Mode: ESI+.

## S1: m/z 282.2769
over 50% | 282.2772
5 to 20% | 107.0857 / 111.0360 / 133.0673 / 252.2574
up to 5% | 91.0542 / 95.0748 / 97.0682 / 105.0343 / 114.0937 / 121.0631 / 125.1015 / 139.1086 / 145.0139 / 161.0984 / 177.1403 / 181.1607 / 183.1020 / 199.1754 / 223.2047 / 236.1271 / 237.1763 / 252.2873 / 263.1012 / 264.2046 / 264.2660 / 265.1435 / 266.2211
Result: Tentative composition C18H36NO+. A better scan would help confirm this. Observed at 5.5 min.

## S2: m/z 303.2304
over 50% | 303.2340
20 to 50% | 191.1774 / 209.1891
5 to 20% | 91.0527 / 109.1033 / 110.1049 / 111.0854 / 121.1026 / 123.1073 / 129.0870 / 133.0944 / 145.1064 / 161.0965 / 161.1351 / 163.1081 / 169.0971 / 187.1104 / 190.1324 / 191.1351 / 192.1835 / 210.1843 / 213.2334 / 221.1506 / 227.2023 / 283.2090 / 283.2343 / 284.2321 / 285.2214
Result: Tentative composition C20H31O2+. Observed at 6.0 min.

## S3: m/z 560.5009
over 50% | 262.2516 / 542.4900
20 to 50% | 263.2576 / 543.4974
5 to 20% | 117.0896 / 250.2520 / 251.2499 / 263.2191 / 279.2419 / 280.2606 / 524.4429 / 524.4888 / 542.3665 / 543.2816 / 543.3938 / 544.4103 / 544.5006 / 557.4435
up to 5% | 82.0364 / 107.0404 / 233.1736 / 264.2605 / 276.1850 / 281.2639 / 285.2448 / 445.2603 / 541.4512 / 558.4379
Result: Formula candidates: C36H66NO3+, score 0.92. If right, neutral C36H65NO3, [M+H]+. If C36H66NO3+: fragment formulas: 542.4900 C36H64NO2+, 524.4888 C36H62NO+, 280.2606 C18H34NO+, 262.2516 C18H32N+, 250.2520 C17H32N+, 117.0896 C6H13O2+. Precursor loses H2O to 542.4900. Observed at 9.1 min.

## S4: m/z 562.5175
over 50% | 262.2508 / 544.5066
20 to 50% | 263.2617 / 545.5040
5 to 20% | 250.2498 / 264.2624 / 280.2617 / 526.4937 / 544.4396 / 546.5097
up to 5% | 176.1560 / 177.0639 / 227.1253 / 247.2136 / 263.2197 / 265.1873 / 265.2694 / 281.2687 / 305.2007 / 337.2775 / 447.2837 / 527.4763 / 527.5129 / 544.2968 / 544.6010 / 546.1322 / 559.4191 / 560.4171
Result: Likely formula C36H67NO3 ([M+H]+, ion C36H68NO3+). Class: Sphingolipids. (p = 0.99). Observed at 9.4 min.
Fragment ions: 262.2508 = C18H32N+; 280.2617 = C18H34NO+; 526.4937 = C36H64NO+ (2 H2O lost); 544.5066 = C36H66NO2+ (H2O lost)

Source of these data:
Sample origin: Homo sapiens
Acquired on: maXis
Treatment: decomposition of donor body outdoors
Extract: 80% methanol
Clinical group: deceased
Material: skin swab
Method: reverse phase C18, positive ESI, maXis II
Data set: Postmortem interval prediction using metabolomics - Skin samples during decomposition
